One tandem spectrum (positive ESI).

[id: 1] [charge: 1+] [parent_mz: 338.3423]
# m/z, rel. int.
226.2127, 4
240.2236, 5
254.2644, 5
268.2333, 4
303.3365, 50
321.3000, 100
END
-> Ion formula probably C22H44NO+. A better scan would help confirm this. It comes off at 832 s.

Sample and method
Organism: Homo sapiens
Acquired on: LTQ Velos ETD
Sample metadata: clinical group: reference population (no known metabolic disease); material: cerebrospinal fluid; method: lipidomics LC-MS/MS positive mode
Study: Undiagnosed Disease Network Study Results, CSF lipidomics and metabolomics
